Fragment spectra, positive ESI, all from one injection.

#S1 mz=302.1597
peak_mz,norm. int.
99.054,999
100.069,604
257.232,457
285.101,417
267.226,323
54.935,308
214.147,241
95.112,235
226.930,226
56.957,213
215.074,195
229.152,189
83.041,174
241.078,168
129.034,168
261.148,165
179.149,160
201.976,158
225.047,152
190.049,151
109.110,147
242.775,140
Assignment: Ion formula C14H24NO6+; adduct and structure open. A better scan would help confirm this. Some main peaks are unassigned, so the spectrum may be mixed. Retention time: 56.8 min.

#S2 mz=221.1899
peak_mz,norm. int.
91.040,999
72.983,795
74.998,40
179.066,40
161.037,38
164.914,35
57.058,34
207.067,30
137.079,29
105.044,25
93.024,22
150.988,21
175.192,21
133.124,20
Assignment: Best ion formula, uncertain: C15H25O+. A better scan would help confirm this. Some main peaks are unassigned, so the spectrum may be mixed. Retention time: 56.8 min.

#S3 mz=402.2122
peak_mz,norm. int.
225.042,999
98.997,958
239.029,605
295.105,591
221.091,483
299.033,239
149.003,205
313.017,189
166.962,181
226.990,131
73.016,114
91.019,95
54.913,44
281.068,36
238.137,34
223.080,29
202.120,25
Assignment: Reads as siloxane background ion. A better scan would help confirm this. Retention time: 56.8 min.

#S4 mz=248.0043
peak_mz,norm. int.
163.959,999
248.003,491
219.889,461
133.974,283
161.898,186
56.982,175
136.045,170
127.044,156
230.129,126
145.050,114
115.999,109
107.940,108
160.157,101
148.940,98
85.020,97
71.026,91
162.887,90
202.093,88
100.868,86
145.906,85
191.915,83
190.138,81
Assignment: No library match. No confident formula. Retention time: 56.8 min.

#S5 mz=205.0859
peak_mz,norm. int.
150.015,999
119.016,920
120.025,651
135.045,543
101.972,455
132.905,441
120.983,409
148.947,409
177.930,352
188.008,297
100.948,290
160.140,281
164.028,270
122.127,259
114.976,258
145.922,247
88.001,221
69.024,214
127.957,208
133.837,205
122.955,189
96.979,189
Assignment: Best ion formula, uncertain: C12H13O3+. Some main peaks are unassigned, so the spectrum may be mixed. Retention time: 56.8 min.

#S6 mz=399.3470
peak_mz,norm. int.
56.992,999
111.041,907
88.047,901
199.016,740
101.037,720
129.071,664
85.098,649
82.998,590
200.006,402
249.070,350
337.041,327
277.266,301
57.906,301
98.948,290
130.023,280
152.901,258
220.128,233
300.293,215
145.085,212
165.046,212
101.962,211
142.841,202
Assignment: Best ion formula, uncertain: C24H47O4+. Some main peaks are unassigned, so the spectrum may be mixed. Retention time: 56.8 min.

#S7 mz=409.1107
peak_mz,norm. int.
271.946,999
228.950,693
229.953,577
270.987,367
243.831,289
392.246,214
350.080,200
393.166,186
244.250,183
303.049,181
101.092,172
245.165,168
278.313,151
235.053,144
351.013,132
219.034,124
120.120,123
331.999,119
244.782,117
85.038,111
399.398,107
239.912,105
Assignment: Best ion formula, uncertain: C17H22NaO10+. A better scan would help confirm this. Some main peaks are unassigned, so the spectrum may be mixed. Retention time: 56.8 min.

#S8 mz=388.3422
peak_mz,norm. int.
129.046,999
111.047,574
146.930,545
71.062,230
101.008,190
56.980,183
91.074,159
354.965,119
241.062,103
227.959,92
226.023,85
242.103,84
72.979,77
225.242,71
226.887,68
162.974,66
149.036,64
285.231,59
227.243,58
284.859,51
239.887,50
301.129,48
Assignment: Best ion formula, uncertain: C22H46NO4+. Some main peaks are unassigned, so the spectrum may be mixed. Retention time: 56.8 min.

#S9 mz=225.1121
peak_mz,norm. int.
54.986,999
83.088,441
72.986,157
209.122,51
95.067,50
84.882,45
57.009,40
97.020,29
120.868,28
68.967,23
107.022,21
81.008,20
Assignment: Ion formula C12H17O4+; adduct and structure open. A better scan would help confirm this. Some main peaks are unassigned, so the spectrum may be mixed. Retention time: 56.8 min.

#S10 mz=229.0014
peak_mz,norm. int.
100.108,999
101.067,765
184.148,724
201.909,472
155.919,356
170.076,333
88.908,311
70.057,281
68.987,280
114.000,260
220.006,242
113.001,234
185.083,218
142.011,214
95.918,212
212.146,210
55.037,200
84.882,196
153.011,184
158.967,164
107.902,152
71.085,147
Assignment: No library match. No confident formula. Retention time: 56.8 min.

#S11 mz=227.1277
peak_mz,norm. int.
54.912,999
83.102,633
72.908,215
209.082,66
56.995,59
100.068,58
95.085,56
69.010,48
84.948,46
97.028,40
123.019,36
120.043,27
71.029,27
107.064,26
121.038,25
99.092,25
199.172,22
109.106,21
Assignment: Ion formula C12H19O4+; adduct and structure open. A better scan would help confirm this. Some main peaks are unassigned, so the spectrum may be mixed. Retention time: 56.8 min.

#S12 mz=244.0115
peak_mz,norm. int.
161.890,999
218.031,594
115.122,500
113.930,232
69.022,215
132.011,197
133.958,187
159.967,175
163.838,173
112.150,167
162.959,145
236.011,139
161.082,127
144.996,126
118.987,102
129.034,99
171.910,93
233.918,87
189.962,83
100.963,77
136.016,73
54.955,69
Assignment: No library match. No confident formula. Retention time: 56.9 min.

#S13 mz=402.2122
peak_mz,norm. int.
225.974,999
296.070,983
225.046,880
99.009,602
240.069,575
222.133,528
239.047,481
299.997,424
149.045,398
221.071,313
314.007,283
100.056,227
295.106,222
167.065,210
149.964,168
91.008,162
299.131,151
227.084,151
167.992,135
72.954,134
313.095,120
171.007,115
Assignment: Reads as siloxane background ion. A better scan would help confirm this. Retention time: 56.9 min.

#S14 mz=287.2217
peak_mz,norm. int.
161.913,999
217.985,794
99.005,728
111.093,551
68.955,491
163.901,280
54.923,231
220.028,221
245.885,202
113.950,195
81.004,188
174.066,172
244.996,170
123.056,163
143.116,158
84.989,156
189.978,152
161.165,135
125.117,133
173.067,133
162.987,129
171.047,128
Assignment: Best ion formula, uncertain: C16H31O4+. Some main peaks are unassigned, so the spectrum may be mixed. Retention time: 56.9 min.

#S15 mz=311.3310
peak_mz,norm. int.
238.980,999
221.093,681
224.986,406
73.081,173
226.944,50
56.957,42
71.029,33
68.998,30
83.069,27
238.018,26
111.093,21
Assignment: Reads as siloxane background ion. A better scan would help confirm this. Retention time: 56.9 min.

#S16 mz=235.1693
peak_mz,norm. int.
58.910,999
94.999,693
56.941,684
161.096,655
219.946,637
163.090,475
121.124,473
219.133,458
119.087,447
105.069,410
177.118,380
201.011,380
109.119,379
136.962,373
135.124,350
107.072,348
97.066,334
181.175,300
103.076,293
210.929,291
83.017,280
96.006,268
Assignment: Best ion formula, uncertain: C15H23O2+. Some main peaks are unassigned, so the spectrum may be mixed. Retention time: 56.9 min.

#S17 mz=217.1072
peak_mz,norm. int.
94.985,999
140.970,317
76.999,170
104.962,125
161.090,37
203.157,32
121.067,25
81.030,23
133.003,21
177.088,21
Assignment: Best ion formula, uncertain: C10H17O5+. Another ion of the same compound would help confirm this. Some main peaks are unassigned, so the spectrum may be mixed. Retention time: 56.9 min.

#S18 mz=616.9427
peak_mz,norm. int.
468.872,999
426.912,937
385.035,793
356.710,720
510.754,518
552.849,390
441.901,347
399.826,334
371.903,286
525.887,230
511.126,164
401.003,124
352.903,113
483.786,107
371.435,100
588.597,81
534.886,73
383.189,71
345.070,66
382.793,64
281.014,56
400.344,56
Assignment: Reads as inorganic or metal-containing ion. Retention time: 56.9 min.

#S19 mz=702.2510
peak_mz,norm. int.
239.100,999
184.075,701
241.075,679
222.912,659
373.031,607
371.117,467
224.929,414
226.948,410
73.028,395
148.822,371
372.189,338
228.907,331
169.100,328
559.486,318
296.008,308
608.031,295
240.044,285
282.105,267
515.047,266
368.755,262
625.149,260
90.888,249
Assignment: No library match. No confident formula. Retention time: 56.9 min.

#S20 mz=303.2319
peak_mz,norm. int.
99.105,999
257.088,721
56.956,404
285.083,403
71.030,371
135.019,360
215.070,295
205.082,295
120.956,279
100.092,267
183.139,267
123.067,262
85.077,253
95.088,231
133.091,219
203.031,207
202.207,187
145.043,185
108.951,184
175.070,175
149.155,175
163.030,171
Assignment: Best ion formula, uncertain: C20H31O2+. Some main peaks are unassigned, so the spectrum may be mixed. Retention time: 56.9 min.

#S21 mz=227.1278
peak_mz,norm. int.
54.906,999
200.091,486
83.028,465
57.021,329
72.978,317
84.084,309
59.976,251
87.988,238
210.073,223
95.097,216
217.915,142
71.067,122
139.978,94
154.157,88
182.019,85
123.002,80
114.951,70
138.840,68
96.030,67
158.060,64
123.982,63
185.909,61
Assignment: Best ion formula, uncertain: C12H19O4+. Some main peaks are unassigned, so the spectrum may be mixed. Retention time: 56.9 min.

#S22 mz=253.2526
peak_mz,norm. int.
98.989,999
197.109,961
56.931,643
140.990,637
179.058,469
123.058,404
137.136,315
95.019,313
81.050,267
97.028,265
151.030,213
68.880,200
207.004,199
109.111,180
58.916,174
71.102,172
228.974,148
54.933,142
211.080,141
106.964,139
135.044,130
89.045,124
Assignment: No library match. No confident formula. Retention time: 56.9 min.

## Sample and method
Source: Homo sapiens
Instrument: Orbitrap Eclipse
Preparation in this study: NIST SRM 1950 plasma lipid extract, capillary nanoLC, nanoelectrospray, Orbitrap Eclipse; data-dependent MS/MS acquired in Orbitrap or linear ion trap.
Material: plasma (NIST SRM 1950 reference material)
Method: MS/MS in quadrupole linear ion trap
Study: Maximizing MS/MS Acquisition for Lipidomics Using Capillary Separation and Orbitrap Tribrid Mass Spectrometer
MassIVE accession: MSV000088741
